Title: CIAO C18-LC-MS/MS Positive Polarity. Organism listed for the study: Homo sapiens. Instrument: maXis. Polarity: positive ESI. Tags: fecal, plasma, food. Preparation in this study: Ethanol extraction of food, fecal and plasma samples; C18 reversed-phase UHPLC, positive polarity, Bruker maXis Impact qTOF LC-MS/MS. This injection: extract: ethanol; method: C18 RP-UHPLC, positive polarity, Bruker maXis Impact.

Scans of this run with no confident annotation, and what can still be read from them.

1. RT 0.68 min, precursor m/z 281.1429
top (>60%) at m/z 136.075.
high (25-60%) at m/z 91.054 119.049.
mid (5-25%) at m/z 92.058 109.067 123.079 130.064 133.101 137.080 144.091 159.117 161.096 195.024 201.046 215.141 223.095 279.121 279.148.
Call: Small ions: 159.117 C12H15+, 133.101 C10H13+, 91.054 C7H7+.

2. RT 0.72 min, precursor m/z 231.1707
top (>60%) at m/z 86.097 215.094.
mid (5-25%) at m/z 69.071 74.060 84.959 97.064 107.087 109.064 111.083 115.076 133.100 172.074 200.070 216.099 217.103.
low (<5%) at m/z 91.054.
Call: Composition C11H23N2O3+; not identified further. A better scan would help confirm this.

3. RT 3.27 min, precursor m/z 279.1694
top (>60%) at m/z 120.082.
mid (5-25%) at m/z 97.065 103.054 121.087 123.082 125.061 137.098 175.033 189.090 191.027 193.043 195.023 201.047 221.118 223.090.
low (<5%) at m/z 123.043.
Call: [M+H]+ of C15H22N2O3; a weak lead is 2-[[(2S)-2-amino-3-phenylpropanoyl]amino]hexanoic acid, CCCCC(NC(=O)C(N)Cc1ccccc1)C(=O)O or something close to it. Class: Carboxylic acids and derivatives. A better scan would help confirm this.
Peak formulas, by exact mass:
  97.065: C6H9O+
  103.054: C8H7+
  120.082: C8H10N+
  125.061: C7H9O2+
  221.118: C13H17O3+

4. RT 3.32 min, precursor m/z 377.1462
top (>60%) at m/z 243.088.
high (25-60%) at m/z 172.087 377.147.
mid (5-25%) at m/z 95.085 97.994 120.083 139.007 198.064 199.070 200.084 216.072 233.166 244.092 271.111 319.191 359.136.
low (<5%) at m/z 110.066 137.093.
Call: [M+H]+ of C17H20N4O6, probably Riboflavin, Cc1cc2nc3c(=O)[nH]c(=O)nc-3n(CC(O)C(O)C(O)CO)c2cc1C. Class: Pteridines and derivatives. A better scan would help confirm this.
Possible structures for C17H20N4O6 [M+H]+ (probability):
  Riboflavin, Cc1cc2nc3c(=O)[nH]c(=O)nc-3n(CC(O)C(O)C(O)CO)c2cc1C: 0.74
  Cc1cc2nc(-c3nnco3)c(=O)n(CC(O)C(O)C(O)CO)c2cc1C: 0.05
  Cc1cccc2c1nc1c(=O)n(C)c(=O)nc-1n2CC(O)C(O)C(O)CO: 0.04
  Cc1cc2nc3[nH]c(=O)n(CC(O)C(O)C(O)CO)c(=O)c3nc2cc1C: 0.04
  none of these: 0.13
Peak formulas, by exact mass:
  137.093: C4H13N2O3+
  172.087: C10H10N3+
  198.064: C8H10N2O4+•
  200.084: C13H12O2+•
  233.166: C14H21N2O+
  359.136: C17H19N4O5+
  377.147: C17H21N4O6+ (precursor)

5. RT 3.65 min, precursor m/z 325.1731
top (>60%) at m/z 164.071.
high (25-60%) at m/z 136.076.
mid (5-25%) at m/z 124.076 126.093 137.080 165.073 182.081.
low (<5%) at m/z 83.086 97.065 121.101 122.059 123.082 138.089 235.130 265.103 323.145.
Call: Small ions: 124.076 C7H10NO+.

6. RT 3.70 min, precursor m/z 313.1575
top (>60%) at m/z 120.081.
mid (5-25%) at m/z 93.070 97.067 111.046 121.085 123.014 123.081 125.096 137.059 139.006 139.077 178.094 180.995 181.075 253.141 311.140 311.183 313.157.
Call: C15H25N2O3S+; most likely C15H24N2O3S as [M+H]+. No structure assigned. A better scan would help confirm this.
Peak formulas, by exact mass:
  93.070: C7H9+
  120.081: C8H10N+
  125.096: C8H13O+
  139.077: C8H11O2+
  313.157: C15H25N2O3S+ (precursor)

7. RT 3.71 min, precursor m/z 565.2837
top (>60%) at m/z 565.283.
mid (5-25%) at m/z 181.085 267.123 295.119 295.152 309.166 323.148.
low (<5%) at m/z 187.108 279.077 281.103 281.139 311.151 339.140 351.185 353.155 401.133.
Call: Ion formula probably C24H46NaO13+. Another ion of the same compound would help confirm this.
Peak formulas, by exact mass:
  181.085: C8H14NaO3+
  267.123: C14H19O5+
  281.103: C14H17O6+
  281.139: C15H21O5+
  295.119: C15H19O6+
  295.152: C14H24NaO5+
  309.166: C24H21+
  565.283: C24H46NaO13+ (precursor)

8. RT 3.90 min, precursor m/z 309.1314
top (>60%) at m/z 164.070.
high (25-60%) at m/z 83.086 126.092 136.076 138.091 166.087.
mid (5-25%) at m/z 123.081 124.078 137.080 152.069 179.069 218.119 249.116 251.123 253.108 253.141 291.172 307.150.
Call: Small ions: 136.076 C8H10NO+, 126.092 C7H12NO+, 83.086 C6H11+.

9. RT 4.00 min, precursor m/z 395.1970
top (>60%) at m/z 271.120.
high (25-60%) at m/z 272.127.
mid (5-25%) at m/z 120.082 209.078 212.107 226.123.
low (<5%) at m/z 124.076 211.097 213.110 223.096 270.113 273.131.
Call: Ion formula probably C23H27N2O4+. A better scan would help confirm this.
Peak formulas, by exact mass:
  120.082: C8H10N+
  124.076: C7H10NO+
  226.123: C15H16NO+
  271.120: C16H17NO3+•

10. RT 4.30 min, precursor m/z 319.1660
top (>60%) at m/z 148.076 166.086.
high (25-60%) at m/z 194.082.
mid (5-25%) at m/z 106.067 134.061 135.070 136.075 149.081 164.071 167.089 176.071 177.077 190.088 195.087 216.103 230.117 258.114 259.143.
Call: C17H23N2O4+; most likely C17H22N2O4 as [M+H]+. No structure assigned.
Peak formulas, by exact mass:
  134.061: C8H8NO+
  136.075: C8H10NO+
  148.076: C9H10NO+
  164.071: C9H10NO2+
  166.086: C9H12NO2+
  176.071: C10H10NO2+
  190.088: C11H12NO2+
  194.082: C10H12NO3+
  216.103: C13H14NO2+
  258.114: C15H16NO3+

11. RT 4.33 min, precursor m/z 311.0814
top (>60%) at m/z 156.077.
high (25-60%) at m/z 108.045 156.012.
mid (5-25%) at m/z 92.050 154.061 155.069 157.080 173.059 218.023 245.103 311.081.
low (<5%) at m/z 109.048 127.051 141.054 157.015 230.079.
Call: [M+H]+ of C12H14N4O4S, probably Sulfadimethoxine, COc1cc(NS(=O)(=O)c2ccc(N)cc2)nc(OC)n1. Class: Benzene and substituted derivatives.
Possible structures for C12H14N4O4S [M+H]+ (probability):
  Sulfadimethoxine, COc1cc(NS(=O)(=O)c2ccc(N)cc2)nc(OC)n1: 0.79
  sulphamoprine, COc1cc(OC)nc(NS(=O)(=O)c2ccc(N)cc2)n1: 0.09
  Sulfadoxine, COc1ncnc(NS(=O)(=O)c2ccc(N)cc2)c1OC: 0.05
  none of these: 0.07
Peak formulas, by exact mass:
  92.050: C6H6N+
  108.045: C6H6NO+
  154.061: C6H8N3O2+
  156.012: C6H6NO2S+
  156.077: C6H10N3O2+
  218.023: C6H8N3O4S+
  245.103: C12H13N4O2+
  311.081: C12H15N4O4S+ (precursor)

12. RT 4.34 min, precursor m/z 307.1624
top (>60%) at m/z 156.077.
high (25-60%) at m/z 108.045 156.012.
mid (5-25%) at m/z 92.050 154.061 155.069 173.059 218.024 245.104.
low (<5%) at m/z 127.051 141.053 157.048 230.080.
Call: Small ions: 156.077 C6H10N3O2+, 108.045 C6H6NO+, 92.050 C6H6N+.

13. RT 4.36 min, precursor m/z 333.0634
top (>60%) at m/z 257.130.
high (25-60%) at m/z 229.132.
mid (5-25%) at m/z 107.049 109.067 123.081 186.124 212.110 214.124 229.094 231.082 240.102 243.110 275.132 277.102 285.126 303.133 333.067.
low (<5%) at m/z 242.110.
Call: Composition C12H14N4NaO4S+; not identified further. Another ion of the same compound would help confirm this. Much of the strong signal is not assigned to this ion.

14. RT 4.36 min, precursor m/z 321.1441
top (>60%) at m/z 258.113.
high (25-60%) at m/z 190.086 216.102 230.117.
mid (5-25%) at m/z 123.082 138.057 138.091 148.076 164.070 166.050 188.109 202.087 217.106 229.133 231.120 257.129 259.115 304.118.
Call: Ion formula probably C16H21N2O5+. Another ion of the same compound would help confirm this.
Peak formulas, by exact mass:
  148.076: C9H10NO+
  166.050: C8H8NO3+
  190.086: C11H12NO2+
  202.087: C12H12NO2+
  216.102: C13H14NO2+
  257.129: C15H17N2O2+
  258.113: C15H16NO3+
  304.118: C16H18NO5+

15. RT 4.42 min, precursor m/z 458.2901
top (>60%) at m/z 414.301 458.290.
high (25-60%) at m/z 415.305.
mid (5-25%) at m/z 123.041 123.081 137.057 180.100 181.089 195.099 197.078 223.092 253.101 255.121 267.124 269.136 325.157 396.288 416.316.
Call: Ion formula probably C27H40NO5+.
Peak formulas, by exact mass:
  267.124: C14H19O5+
  414.301: C26H40NO3+
  458.290: C27H40NO5+ (precursor)
